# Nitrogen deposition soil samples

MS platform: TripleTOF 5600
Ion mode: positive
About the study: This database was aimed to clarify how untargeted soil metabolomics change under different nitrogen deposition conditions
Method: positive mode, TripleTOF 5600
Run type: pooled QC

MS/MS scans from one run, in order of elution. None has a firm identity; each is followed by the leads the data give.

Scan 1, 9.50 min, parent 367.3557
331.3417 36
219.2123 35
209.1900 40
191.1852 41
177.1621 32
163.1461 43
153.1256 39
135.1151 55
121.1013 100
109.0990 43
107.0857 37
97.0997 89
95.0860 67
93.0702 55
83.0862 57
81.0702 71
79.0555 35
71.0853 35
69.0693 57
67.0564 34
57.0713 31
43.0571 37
Fragment formulas: 121.1013 C9H13+, 95.0860 C7H11+, 81.0702 C6H9+. C24H47O2+; most likely C24H46O2 as [M+H]+. No structure assigned.

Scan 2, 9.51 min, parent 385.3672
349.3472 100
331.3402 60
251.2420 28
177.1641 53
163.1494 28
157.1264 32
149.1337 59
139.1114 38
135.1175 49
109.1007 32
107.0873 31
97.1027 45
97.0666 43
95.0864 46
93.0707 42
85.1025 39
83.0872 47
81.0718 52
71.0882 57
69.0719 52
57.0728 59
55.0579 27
Neutral losses: 2 H2O to 349.3472. The ion is C24H49O3+. This scan alone may not settle the call.

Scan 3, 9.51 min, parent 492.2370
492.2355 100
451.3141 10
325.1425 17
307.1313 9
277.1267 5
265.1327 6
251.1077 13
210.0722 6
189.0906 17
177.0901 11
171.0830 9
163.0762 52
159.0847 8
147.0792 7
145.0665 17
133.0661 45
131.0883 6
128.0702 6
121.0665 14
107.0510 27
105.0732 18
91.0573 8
Main product ions: 325.1425 C20H21O4+, 251.1077 C17H15O2+, 189.0906 C12H13O2+, 177.0901 C11H13O2+, 163.0762 C10H11O2+, 133.0661 C9H9O+. C29H34NO6+; most likely C29H30O6 as [M+NH4]+. No structure assigned.
Chance of each structure for C29H30O6 [M+NH4]+: c1ccc(OCC2CO2)c(Cc2cccc(Cc3ccccc3OCC3CO3)c2OCC2CO2)c1, p=0.09; CC(c1ccc(OCC2CO2)cc1)(c1ccc(OCC2CO2)cc1)c1ccc(OCC2CO2)cc1, p=0.06; c1cc(OCC2CO2)ccc1Cc1ccc(Cc2ccc(OCC3CO3)cc2)c(OCC2CO2)c1, p=0.04; none of these, p=0.81

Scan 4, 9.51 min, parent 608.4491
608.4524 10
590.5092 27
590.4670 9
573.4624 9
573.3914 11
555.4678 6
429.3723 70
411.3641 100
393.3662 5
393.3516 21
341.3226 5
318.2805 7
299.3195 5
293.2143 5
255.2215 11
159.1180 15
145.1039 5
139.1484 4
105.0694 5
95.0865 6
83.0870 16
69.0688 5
Tentative composition C35H62NO7+. This scan alone may not settle the call.

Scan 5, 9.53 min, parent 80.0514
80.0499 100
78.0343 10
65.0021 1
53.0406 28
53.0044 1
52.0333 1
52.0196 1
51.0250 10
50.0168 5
Neutral losses: HCN to 53.0406. The ion is C5H6N+.

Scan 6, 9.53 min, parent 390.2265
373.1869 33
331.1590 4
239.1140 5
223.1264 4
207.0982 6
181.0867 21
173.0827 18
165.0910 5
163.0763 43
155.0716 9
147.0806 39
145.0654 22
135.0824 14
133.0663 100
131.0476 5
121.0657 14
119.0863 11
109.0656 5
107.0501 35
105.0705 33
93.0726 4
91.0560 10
Fragment formulas: 163.0763 C10H11O2+, 147.0806 C10H11O+, 107.0501 C7H7O+. The ion is C22H32NO5+.

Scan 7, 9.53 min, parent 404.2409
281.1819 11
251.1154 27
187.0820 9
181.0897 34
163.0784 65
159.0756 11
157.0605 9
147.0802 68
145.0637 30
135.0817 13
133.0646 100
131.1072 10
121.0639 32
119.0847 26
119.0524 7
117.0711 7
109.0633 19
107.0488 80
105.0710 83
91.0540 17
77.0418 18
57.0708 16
Peaks explained: 147.0802 C10H11O+, 133.0646 C9H9O+, 107.0488 C7H7O+, 105.0710 C8H9+. C23H34NO5+; most likely C23H33NO5 as [M+H]+. No structure assigned.

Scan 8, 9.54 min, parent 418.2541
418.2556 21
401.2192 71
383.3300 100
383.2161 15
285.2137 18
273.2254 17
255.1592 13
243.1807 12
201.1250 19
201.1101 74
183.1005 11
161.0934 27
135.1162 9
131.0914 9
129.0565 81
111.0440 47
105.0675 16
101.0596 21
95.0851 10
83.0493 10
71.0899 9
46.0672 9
Neutral losses: H2O + NH3 to 383.2161. Formula: undetermined. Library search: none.

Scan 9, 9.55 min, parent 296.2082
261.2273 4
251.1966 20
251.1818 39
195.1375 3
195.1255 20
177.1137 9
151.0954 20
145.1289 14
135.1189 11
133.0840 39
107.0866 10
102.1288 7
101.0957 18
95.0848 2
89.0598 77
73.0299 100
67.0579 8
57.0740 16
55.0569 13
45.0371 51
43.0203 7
Low-mass fragments fit 102.1288 C6H16N+, 89.0598 C4H9O2+. Formula: undetermined. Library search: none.

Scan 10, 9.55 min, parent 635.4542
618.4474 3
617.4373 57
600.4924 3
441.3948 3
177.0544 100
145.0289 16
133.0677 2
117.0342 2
Main product ions: 617.4373 C37H61O7+, 177.0544 C10H9O3+, 145.0289 C9H5O2+. [M+H]+ of C37H62O8; a weak lead is COc1cc(C=CC(=O)OCCCCCCCCCCCCCCCCCCCCCCCC(=O)OCC(O)CO)ccc1O or something close to it. Likely class: Cinnamic acids and derivatives.
Chance of each structure for C37H62O8 [M+H]+: COc1cc(C=CC(=O)OCCCCCCCCCCCCCCCCCCCCCCCC(=O)OCC(O)CO)ccc1O, p=0.36; COc1cc(C=CC(=O)OCC(O)COC(=O)CCCCCCCCCCCCCCCCCCCCCCCO)ccc1O (in silico), p=0.04; none of these, p=0.60

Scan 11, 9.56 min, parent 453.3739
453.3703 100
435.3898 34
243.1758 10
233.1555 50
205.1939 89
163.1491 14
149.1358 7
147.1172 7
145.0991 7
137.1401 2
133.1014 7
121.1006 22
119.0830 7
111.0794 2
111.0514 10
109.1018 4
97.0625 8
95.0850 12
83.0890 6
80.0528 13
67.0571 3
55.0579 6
Fragment formulas: 233.1555 C15H21O2+, 205.1939 C15H25+. Tentative composition C31H49O2+.

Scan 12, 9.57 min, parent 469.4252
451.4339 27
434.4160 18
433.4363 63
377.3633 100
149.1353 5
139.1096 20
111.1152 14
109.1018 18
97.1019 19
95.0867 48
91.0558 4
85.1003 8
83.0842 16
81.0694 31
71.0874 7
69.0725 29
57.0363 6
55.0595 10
Low-mass fragments fit 109.1018 C8H13+, 97.1019 C7H13+, 95.0867 C7H11+. Formula: undetermined. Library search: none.

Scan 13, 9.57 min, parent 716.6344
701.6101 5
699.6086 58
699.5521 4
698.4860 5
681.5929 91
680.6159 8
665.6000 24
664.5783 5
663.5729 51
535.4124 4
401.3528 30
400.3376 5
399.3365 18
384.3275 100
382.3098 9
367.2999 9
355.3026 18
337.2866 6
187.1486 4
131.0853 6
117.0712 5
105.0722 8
Neutral losses: NH3 to 699.6086. Low-mass fragments fit 131.0853 C10H11+. Ranked ion formulas (unconfirmed): C42H87NO5P+ 0.09. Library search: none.

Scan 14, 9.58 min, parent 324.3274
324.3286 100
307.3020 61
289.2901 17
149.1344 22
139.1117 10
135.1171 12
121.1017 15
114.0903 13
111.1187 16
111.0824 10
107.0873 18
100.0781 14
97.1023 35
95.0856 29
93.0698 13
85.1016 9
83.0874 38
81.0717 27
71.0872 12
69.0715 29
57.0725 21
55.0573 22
Neutral losses: NH3 to 307.3020, H2O + NH3 to 289.2901. The ion is C21H42NO+. This scan alone may not settle the call.

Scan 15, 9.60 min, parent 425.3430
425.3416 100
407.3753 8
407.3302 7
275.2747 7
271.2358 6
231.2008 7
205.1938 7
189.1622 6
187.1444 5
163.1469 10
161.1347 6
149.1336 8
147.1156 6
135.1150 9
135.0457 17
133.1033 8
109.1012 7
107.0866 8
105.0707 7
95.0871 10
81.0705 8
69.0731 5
Tentative composition C29H45O2+. This scan alone may not settle the call.

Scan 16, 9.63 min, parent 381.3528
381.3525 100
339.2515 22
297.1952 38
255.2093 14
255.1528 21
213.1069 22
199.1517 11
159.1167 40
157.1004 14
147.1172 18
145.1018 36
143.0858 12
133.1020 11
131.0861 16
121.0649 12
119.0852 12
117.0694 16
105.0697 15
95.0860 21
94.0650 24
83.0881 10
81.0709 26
Low-mass fragments fit 159.1167 C12H15+, 145.1018 C11H13+, 81.0709 C6H9+. Formula: undetermined. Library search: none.

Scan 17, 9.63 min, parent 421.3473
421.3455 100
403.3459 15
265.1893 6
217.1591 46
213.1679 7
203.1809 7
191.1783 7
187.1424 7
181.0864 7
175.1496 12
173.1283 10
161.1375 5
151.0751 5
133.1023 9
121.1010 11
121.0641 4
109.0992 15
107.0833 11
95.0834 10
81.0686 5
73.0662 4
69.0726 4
Fragment formulas: 217.1591 C15H21O+, 203.1809 C15H23+, 191.1783 C14H23+, 175.1496 C13H19+, 133.1023 C10H13+, 121.1010 C9H13+. The ion is C30H45O+.

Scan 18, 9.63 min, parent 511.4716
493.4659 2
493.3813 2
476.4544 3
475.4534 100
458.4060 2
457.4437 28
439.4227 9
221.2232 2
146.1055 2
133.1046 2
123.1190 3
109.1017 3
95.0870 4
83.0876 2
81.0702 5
Neutral losses: 2 H2O to 475.4534. Tentative composition C32H63O4+. Another ion of the same compound would help confirm this.

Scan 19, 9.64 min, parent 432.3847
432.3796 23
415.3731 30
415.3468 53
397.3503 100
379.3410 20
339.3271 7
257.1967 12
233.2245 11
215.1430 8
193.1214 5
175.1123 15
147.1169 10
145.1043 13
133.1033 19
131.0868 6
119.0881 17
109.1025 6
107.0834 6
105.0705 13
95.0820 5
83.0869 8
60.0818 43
Neutral losses: H2O + NH3 to 397.3503. Fragments: 215.1430 C15H19O+, 175.1123 C12H15O+, 147.1169 C11H15+, 105.0705 C8H9+, 83.0869 C6H11+, 60.0818 C3H10N+. Tentative composition C28H50NO2+.

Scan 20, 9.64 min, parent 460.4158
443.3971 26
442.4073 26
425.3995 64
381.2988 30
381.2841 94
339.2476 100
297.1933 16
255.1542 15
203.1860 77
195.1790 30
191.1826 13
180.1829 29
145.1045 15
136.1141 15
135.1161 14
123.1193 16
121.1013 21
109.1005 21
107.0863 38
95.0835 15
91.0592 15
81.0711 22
Neutral losses: H2O to 442.4073. Main product ions: 442.4073 C30H52NO+, 107.0863 C8H11+, 81.0711 C6H9+. The ion is C30H54NO2+.

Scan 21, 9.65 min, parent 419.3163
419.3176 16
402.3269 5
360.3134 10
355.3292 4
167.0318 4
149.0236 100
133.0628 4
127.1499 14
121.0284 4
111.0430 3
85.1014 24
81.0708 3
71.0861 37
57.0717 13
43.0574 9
Main product ions: 149.0236 C8H5O3+, 85.1014 C6H13+, 71.0861 C5H11+. [M+H]+ of C26H42O4; probably Diisononyl phthalate, CC(C)CCCCCCOC(=O)c1ccccc1C(=O)OCCCCCCC(C)C or a near isomer. Likely class: Benzene and substituted derivatives.
Chance of each structure for C26H42O4 [M+H]+: Diisononyl phthalate, CC(C)CCCCCCOC(=O)c1ccccc1C(=O)OCCCCCCC(C)C, p=0.73; Bis(3,5,5-trimethylhexyl) phthalate, CC(CCOC(=O)c1ccccc1C(=O)OCCC(C)CC(C)(C)C)CC(C)(C)C, p=0.08; none of these, p=0.19

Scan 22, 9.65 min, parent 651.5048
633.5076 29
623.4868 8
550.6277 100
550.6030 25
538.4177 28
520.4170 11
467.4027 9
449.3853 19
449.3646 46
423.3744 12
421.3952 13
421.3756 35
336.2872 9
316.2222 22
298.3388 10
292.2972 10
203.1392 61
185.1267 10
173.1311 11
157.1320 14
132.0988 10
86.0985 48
Main product ions: 449.3646 C28H49O4+, 421.3756 C21H49N4O4+, 203.1392 C9H19N2O3+. C36H67N4O6+; most likely C36H66N4O6 as [M+H]+. No structure assigned. Likely class: Carboxylic acids and derivatives.
